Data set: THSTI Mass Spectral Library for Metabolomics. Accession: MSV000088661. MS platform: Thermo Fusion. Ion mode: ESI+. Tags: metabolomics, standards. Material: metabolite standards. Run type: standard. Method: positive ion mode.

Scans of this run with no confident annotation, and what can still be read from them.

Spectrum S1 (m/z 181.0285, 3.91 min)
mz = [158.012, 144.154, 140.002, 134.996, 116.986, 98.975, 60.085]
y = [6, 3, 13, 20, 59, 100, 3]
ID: Reads as calcium adduct ion (CaC6H9N2O2+).

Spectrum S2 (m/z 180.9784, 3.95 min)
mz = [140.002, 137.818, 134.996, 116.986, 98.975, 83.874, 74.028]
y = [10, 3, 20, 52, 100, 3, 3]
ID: Likely inorganic or metal-containing ion.

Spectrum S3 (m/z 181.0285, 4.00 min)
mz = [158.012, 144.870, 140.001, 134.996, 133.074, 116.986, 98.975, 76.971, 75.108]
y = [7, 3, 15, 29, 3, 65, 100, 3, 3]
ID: Reads as calcium adduct ion (CaC6H9N2O2+).

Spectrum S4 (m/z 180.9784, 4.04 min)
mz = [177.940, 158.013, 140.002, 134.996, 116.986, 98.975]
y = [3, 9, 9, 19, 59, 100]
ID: Likely inorganic or metal-containing ion.

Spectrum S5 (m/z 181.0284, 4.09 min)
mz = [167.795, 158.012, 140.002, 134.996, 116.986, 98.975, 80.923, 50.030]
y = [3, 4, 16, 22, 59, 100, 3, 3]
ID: Reads as calcium adduct ion (CaC6H9N2O2+).

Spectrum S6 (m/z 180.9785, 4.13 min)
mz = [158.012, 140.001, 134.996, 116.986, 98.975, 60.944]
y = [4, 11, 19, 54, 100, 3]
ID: Likely inorganic or metal-containing ion.

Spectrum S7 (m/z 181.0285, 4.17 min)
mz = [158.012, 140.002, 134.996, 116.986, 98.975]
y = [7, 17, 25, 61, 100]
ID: Reads as calcium adduct ion (CaC6H9N2O2+).

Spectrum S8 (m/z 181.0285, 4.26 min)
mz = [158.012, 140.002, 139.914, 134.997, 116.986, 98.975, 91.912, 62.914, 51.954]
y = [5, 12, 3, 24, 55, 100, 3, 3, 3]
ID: Reads as calcium adduct ion (CaC6H9N2O2+).

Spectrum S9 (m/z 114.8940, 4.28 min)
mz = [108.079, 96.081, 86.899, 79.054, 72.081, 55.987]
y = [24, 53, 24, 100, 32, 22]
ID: Neutral losses: CO to 86.899.

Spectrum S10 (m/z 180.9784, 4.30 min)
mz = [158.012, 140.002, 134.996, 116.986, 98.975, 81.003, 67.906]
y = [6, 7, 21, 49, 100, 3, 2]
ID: Likely inorganic or metal-containing ion.

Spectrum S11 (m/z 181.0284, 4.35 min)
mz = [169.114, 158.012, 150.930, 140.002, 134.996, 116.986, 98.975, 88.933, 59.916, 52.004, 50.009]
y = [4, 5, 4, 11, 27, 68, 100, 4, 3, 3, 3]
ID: Reads as calcium adduct ion (CaC6H9N2O2+).

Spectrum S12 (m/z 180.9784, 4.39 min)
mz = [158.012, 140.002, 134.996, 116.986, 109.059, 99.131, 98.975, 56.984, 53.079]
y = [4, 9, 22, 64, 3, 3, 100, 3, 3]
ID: Likely inorganic or metal-containing ion.

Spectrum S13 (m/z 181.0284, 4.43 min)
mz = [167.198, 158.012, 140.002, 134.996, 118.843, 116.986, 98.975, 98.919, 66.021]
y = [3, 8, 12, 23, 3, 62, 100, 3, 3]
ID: Reads as calcium adduct ion (CaC6H9N2O2+).

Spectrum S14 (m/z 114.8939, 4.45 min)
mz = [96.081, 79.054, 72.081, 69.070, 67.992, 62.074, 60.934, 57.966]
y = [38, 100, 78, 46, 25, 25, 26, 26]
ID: No annotation.

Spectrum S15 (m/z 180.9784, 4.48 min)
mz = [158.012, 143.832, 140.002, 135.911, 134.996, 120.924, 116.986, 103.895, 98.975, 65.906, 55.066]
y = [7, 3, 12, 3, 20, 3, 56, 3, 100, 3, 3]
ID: Likely inorganic or metal-containing ion.

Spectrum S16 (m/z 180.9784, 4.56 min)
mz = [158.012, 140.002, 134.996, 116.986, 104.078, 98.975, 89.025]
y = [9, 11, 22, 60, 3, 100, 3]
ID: Likely inorganic or metal-containing ion.

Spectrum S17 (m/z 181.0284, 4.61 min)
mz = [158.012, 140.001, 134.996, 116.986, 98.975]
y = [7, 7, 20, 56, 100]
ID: Reads as calcium adduct ion (CaC6H9N2O2+).

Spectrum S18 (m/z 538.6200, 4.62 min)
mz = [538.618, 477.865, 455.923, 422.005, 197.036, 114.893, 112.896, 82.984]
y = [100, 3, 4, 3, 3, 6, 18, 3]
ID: Likely inorganic or metal-containing ion.

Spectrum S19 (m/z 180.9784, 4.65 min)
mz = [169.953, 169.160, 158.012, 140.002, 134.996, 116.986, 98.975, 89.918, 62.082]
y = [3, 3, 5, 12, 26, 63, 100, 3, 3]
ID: Likely inorganic or metal-containing ion.
